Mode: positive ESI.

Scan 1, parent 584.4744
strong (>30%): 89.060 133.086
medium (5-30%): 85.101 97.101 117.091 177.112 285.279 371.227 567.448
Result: [M+NH4]+ of C30H62O9; a weak lead is CCCCCCCCCCCCCCOCCOCCOCCOCCOCCOCCOCCOCCO or something close to it. Likely class: Organooxygen compounds. Eluted at 6.8 min.
Possible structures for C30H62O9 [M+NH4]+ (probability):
- CCCCCCCCCCCCCCOCCOCCOCCOCCOCCOCCOCCOCCO (0.65)
- not listed (0.35)
Peak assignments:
- 85.101: C6H13+
- 89.060: C4H9O2+
- 97.101: C7H13+
- 117.091: C6H13O2+
- 133.086: C6H13O3+
- 177.112: C8H17O4+
- 285.279: C18H37O2+
- 371.227: C16H35O9+
- 567.448: C30H63O9+

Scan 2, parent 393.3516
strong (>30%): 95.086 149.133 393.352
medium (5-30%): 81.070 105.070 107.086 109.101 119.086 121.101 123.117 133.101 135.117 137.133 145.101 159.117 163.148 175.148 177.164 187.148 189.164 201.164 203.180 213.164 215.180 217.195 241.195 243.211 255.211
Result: Tentative composition C29H45+. Eluted at 6.7 min.
Peak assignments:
- 81.070: C6H9+
- 95.086: C7H11+
- 105.070: C8H9+
- 107.086: C8H11+
- 109.101: C8H13+
- 119.086: C9H11+
- 121.101: C9H13+
- 123.117: C9H15+
- 133.101: C10H13+
- 135.117: C10H15+
- 137.133: C10H17+
- 145.101: C11H13+
- 149.133: C11H17+
- 159.117: C12H15+
- 163.148: C12H19+
- 175.148: C13H19+
- 177.164: C13H21+
- 187.148: C14H19+
- 189.164: C14H21+
- 201.164: C15H21+
- 203.180: C15H23+
- 213.164: C16H21+
- 215.180: C16H23+
- 217.195: C16H25+
- 241.195: C18H25+
- 243.211: C18H27+
- 255.211: C19H27+
- 393.352: precursor

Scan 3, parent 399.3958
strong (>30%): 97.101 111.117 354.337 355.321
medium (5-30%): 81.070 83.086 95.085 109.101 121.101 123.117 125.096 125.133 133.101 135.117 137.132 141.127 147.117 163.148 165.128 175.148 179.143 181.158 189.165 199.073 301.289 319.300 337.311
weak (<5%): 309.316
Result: Precursor loses C2H7N to 354.337. Low-mass fragments fit 165.128 C11H17O+, 163.148 C12H19+, 147.117 C11H15+, 141.127 C9H17O+, 137.132 C10H17+, 135.117 C10H15+, 133.101 C10H13+, 125.133 C9H17+, 125.096 C8H13O+, 123.117 C9H15+, 121.101 C9H13+, 111.117 C8H15+, 109.101 C8H13+, 97.101 C7H13+, 95.085 C7H11+, 83.086 C6H11+, 81.070 C6H9+. Eluted at 6.9 min.

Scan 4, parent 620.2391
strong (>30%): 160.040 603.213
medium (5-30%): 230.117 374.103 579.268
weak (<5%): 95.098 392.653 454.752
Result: Precursor loses NH3 to 603.213. Formula candidates: C36H34N3O7+ 0.56. Top candidate: [M+NH4]+ of C36H30N2O7. Assuming C36H34N3O7+: assigned ions: 603.213 C36H31N2O7+, 374.103 C22H16NO5+, 160.040 C9H6NO2+. Eluted at 6.6 min.

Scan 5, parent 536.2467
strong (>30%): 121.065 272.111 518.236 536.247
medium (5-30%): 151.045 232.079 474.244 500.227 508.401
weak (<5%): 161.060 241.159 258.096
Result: Precursor loses H2O to 518.236. Low-mass fragments fit 121.065 C8H9O+. Formula candidates: C23H42N3O7S2+ 0.15. Eluted at 6.7 min.

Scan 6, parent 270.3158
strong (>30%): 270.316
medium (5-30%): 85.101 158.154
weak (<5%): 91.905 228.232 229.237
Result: The ion is C18H40N+. Eluted at 6.9 min.

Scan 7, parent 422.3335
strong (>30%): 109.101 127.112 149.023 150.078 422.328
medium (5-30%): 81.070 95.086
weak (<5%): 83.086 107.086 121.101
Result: Low-mass fragments fit 150.078 C6H8N5+, 127.112 C8H15O+, 109.101 C8H13+, 95.086 C7H11+, 81.070 C6H9+. Eluted at 6.7 min.

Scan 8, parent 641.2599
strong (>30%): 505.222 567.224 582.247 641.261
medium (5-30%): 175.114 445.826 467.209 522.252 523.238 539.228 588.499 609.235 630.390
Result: Tentative composition C35H37N4O8+. This scan alone may not settle the call. Eluted at 6.7 min.
Peak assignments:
- 505.222: C30H33O7+
- 523.238: C33H33NO5+•
- 539.228: C31H31N4O5+
- 567.224: C32H31N4O6+
- 609.235: C34H33N4O7+
- 641.261: precursor

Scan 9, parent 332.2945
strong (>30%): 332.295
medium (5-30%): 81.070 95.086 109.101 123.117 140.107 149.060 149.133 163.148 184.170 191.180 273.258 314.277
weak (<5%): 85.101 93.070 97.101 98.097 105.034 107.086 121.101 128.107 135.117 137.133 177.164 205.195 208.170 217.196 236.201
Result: Ion C22H38NO+, likely [M+H]+ of C22H37NO; structure open. Eluted at 6.7 min.
Possible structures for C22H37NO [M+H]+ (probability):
- CC(=O)NCC=C(C)CCC=C(C)CCC=C(C)CCC=C(C)C (0.18)
- not listed (0.82)
Peak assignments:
- 81.070: C6H9+
- 85.101: C6H13+
- 93.070: C7H9+
- 95.086: C7H11+
- 97.101: C7H13+
- 98.097: C6H12N+
- 105.034: C7H5O+
- 107.086: C8H11+
- 109.101: C8H13+
- 121.101: C9H13+
- 123.117: C9H15+
- 128.107: C7H14NO+
- 135.117: C10H15+
- 137.133: C10H17+
- 140.107: C8H14NO+
- 149.133: C11H17+
- 163.148: C12H19+
- 177.164: C13H21+
- 184.170: C11H22NO+
- 191.180: C14H23+
- 205.195: C15H25+
- 208.170: C13H22NO+
- 217.196: C16H25+
- 236.201: C15H26NO+
- 273.258: C20H33+
- 332.295: precursor

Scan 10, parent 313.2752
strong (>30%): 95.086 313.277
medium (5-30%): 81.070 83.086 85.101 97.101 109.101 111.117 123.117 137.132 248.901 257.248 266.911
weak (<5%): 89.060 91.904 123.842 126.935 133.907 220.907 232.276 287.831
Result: Low-mass fragments fit 137.132 C10H17+, 123.117 C9H15+, 111.117 C8H15+, 109.101 C8H13+, 97.101 C7H13+, 95.086 C7H11+, 89.060 C4H9O2+, 85.101 C6H13+, 83.086 C6H11+, 81.070 C6H9+. Formula candidates: C19H37O3+ 0.36. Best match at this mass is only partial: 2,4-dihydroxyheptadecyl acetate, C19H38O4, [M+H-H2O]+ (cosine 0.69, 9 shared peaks). Eluted at 6.7 min.

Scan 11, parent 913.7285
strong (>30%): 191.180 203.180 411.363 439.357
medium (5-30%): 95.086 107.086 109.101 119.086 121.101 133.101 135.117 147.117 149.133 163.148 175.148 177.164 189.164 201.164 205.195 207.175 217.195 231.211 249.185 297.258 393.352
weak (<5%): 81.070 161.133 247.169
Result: Low-mass fragments fit 163.148 C12H19+, 149.133 C11H17+, 147.117 C11H15+, 135.117 C10H15+, 133.101 C10H13+, 121.101 C9H13+, 119.086 C9H11+, 109.101 C8H13+, 107.086 C8H11+, 95.086 C7H11+. Eluted at 6.7 min.

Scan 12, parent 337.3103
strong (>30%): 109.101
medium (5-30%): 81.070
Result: Ion C22H41O2+, likely [M+H]+ of C22H40O2; structure open. Eluted at 6.8 min.
Peak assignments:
- 81.070: C6H9+
- 109.101: C8H13+

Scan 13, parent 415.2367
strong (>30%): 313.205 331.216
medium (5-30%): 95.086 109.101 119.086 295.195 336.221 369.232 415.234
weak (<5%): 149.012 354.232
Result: Low-mass fragments fit 119.086 C9H11+, 109.101 C8H13+, 95.086 C7H11+. Eluted at 6.8 min.

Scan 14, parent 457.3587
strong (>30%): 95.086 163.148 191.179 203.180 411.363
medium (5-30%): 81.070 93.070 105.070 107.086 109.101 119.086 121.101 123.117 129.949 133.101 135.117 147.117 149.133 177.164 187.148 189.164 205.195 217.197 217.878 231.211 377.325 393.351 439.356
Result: Low-mass fragments fit 163.148 C12H19+, 149.133 C11H17+, 147.117 C11H15+, 135.117 C10H15+, 133.101 C10H13+, 123.117 C9H15+, 121.101 C9H13+, 119.086 C9H11+, 109.101 C8H13+, 107.086 C8H11+, 105.070 C8H9+, 95.086 C7H11+, 93.070 C7H9+, 81.070 C6H9+. Eluted at 6.9 min.

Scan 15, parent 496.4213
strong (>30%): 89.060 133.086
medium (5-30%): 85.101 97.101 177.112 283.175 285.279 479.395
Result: [M+NH4]+ of C26H54O7; a weak lead is 3,6,9,12,15,18-Hexaoxadotriacontan-1-ol, CCCCCCCCCCCCCCOCCOCCOCCOCCOCCOCCO or something close to it. Likely class: Organooxygen compounds. Eluted at 6.9 min.
Possible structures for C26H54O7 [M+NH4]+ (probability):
- 3,6,9,12,15,18-Hexaoxadotriacontan-1-ol, CCCCCCCCCCCCCCOCCOCCOCCOCCOCCOCCO (0.59)
- not listed (0.41)
Peak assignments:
- 85.101: C6H13+
- 97.101: C7H13+
- 283.175: C12H27O7+
- 479.395: C26H55O7+

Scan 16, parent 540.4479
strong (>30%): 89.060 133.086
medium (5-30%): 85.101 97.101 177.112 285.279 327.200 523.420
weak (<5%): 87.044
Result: [M+NH4]+ of C28H58O8; a weak lead is CCCCCCCCCCCCCCOCCOCCOCCOCCOCCOCCOCCO or something close to it. Likely class: Organooxygen compounds. Eluted at 6.8 min.
Possible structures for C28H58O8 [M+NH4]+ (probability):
- CCCCCCCCCCCCCCOCCOCCOCCOCCOCCOCCOCCO (0.52)
- not listed (0.48)
Peak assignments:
- 85.101: C6H13+
- 87.044: C4H7O2+
- 97.101: C7H13+
- 285.279: C18H37O2+
- 523.420: C28H59O8+

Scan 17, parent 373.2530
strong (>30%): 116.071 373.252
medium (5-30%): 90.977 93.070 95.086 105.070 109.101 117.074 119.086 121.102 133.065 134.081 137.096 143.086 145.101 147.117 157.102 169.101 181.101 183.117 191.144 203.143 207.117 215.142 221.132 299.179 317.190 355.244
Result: Precursor loses C4H8 to 317.190. Low-mass fragments fit 169.101 C13H13+, 157.102 C12H13+, 147.117 C11H15+, 145.101 C11H13+, 143.086 C11H11+, 137.096 C9H13O+, 134.081 C5H12NO3+, 121.102 C9H13+, 119.086 C9H11+, 116.071 C5H10NO2+, 109.101 C8H13+, 105.070 C8H9+, 95.086 C7H11+, 93.070 C7H9+. Eluted at 6.8 min.

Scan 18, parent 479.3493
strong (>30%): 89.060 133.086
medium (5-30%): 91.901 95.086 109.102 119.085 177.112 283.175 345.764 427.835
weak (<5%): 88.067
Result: Low-mass fragments fit 133.086 C6H13O3+, 119.085 C9H11+, 109.102 C8H13+, 95.086 C7H11+, 89.060 C4H9O2+. Often a marker: 133.086 (polyethylene glycol unit), 89.060 (polyethylene glycol unit); isomers are possible. Formula candidates: C25H52O6P+ 0.46. Eluted at 6.7 min.

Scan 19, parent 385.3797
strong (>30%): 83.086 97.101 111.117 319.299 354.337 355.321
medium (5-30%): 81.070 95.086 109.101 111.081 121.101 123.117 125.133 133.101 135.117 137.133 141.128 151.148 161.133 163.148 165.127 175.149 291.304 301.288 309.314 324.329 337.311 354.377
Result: Precursor loses CH5N to 354.337. Low-mass fragments fit 165.127 C11H17O+, 163.148 C12H19+, 161.133 C12H17+, 151.148 C11H19+, 141.128 C9H17O+, 137.133 C10H17+, 135.117 C10H15+, 133.101 C10H13+, 125.133 C9H17+, 123.117 C9H15+, 121.101 C9H13+, 111.117 C8H15+, 111.081 C7H11O+, 109.101 C8H13+, 97.101 C7H13+, 95.086 C7H11+, 83.086 C6H11+, 81.070 C6H9+. Eluted at 6.9 min.

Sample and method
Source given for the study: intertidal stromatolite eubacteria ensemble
Acquired on: Q Exactive
Preparation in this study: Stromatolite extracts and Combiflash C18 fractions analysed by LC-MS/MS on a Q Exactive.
Sample: setting: intertidal pool
Data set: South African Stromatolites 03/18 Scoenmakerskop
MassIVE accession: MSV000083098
